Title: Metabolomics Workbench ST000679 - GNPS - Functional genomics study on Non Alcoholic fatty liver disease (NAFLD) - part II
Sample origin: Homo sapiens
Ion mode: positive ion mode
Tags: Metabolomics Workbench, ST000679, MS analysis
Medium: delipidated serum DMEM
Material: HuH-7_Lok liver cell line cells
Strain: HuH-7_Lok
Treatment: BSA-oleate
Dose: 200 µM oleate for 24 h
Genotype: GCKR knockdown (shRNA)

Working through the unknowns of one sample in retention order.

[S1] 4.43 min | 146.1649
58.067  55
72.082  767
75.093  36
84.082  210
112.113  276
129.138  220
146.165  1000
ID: Best ion formula, uncertain: C7H20N3+. This spectrum alone may not be enough to confirm it. Much of the strong signal is not assigned to this ion.

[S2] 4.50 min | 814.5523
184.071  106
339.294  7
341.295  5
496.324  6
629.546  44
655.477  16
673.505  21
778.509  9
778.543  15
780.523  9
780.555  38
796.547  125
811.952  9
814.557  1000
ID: Best ion formula, uncertain: C44H81NO10P+. Likely class: Glycerophospholipids. Estimated probability 0.83.
Fragment ions: 629.546 C41H73O4+; 673.505 C41H69O7+; 796.547 C44H79NO9P+ loss of H2O; 814.557 C44H81NO10P+ precursor

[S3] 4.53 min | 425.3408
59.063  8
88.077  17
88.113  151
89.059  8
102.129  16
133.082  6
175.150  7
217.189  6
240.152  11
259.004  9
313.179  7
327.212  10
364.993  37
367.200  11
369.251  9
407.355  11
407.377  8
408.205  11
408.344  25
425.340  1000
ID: Best ion formula, uncertain: C27H46NaO2+. This ion alone may not settle the call.

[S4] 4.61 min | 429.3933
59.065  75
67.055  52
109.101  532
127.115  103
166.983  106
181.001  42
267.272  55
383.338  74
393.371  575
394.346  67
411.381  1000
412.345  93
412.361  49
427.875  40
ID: Best ion formula, uncertain: C26H53O4+. This ion alone may not settle the call. Estimated probability 0.64.
Fragment ions: 109.101 C8H13+; 393.371 C26H49O2+ loss of 2 H2O; 411.381 C26H51O3+ loss of H2O

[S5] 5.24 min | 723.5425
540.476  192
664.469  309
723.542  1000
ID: A weak lead: SM 34:2;O2, C39H77N2O6P, [M+Na]+. Estimated probability 0.55.
Fragment ions: 664.469 C36H68NNaO6P+ loss of C3H9N; 723.542 C39H77N2NaO6P+ precursor

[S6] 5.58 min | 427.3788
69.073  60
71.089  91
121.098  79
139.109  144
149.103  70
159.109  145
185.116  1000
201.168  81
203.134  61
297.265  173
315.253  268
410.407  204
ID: Likely formula C26H50O4 ([M+H]+, ion C26H51O4+). Likely class: Fatty Acyls. A better scan would help confirm this. Estimated probability 0.83.
Fragment ions: 185.116 C10H17O3+; 315.253 C18H35O4+
Structure candidates for C26H50O4 [M+H]+, most likely first: Dioctyl sebacate, CCCCCCCCOC(=O)CCCCCCCCC(=O)OCCCCCCCC: 0.29; bis (2ethylhexyl) sebacate, CCCCC(CC)COC(=O)CCCCCCCCC(=O)OCC(CC)CCCC: 0.05; 10-O-(2-ethylhexyl) 1-O-octyl decanedioate, CCCCCCCCOC(=O)CCCCCCCCC(=O)OCC(CC)CCCC: 0.03; bis(6-methylheptyl) decanedioate, CC(C)CCCCCOC(=O)CCCCCCCCC(=O)OCCCCCC(C)C: 0.03; something else: 0.60

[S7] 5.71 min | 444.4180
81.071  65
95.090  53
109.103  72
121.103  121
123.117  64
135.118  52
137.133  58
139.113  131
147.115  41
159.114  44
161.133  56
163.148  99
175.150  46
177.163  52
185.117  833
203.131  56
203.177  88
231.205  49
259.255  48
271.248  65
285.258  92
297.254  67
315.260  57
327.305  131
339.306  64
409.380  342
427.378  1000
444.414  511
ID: Precursor loses H2O + NH3 to 409.380. Low-mass fragments fit 163.148 C12H19+, 139.113 C9H15O+, 137.133 C10H17+, 123.117 C9H15+. No formula scored well. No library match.

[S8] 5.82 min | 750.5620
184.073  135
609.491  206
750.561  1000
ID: Best ion formula, uncertain: C40H81NO9P+.

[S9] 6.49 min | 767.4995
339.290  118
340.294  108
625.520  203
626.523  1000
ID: Best ion formula, uncertain: C44H73NaO7P+. This ion alone may not settle the call.

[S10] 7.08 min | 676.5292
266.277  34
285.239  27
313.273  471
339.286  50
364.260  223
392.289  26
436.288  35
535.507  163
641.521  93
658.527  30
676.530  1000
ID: A weak lead: PE O-32:1, C37H74NO7P, [M+H]+. Estimated probability 0.60.
Fragment ions: 313.273 C19H37O3+; 364.260 C18H39NO4P+; 535.507 C35H67O3+; 676.530 C37H75NO7P+ precursor

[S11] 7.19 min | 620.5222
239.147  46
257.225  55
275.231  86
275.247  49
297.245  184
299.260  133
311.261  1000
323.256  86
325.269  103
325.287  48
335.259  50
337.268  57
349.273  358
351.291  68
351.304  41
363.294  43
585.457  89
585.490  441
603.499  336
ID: No formula scored well. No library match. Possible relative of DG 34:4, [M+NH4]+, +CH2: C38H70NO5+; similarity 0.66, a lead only.

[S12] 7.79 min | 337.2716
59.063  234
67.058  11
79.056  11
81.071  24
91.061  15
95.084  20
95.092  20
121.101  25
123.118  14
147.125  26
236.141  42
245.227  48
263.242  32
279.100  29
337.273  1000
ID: Low-mass fragments fit 123.118 C9H15+, 121.101 C9H13+. No formula scored well. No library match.

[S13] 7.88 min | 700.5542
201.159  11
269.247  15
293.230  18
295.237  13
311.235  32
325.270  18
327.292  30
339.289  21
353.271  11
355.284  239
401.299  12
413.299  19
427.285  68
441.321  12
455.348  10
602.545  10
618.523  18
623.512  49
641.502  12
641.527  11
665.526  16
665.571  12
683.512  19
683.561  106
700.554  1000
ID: Best ion formula, uncertain: C43H74NO6+. Estimated probability 0.69.
Fragment ions: 269.247 C17H33O2+; 311.235 C22H31O+; 327.292 C23H37N+•; 339.289 C21H39O3+; 355.284 C21H39O4+; 427.285 C27H39O4+; 441.321 C25H45O6+; 618.523 C42H68NO2+ loss of CH6O4; 623.512 C37H69NO6+•; 700.554 C43H74NO6+ precursor

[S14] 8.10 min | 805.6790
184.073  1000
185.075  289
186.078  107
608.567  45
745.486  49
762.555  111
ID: Best ion formula, uncertain: C45H94N2O7P+. Estimated probability 0.74.
Fragment ions: 184.073 C5H15NO4P+

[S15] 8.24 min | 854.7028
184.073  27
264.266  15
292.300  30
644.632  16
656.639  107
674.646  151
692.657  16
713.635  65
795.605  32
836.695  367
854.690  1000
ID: A weak lead: HexCer 44:2;O3, C50H95NO9, [M+H]+. Estimated probability 0.50.
Fragment ions: 292.300 C20H38N+; 644.632 C43H82NO2+; 674.646 C44H84NO3+; 692.657 C44H86NO4+; 836.695 C50H94NO8+ loss of H2O

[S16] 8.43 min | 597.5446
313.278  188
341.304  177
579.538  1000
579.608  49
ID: Ion formula C37H73O5+; adduct and structure open. This ion alone may not settle the call.

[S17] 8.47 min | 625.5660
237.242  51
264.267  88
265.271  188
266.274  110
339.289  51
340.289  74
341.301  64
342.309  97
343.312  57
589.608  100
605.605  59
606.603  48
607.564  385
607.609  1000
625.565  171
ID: Best ion formula, uncertain: C39H75O5+. The selected precursor is its M+2 isotope peak.

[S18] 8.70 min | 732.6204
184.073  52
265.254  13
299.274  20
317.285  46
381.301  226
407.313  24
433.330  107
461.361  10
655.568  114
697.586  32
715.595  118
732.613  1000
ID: Precursor loses NH3 to 715.595. Candidate ion formulas, none certain: C44H82N3O5+ 0.25. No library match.

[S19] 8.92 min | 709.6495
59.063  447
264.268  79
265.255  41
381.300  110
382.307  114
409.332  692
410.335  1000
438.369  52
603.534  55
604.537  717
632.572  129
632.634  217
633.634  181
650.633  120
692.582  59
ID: Best ion formula, uncertain: C43H85N2O5+. This ion alone may not settle the call.
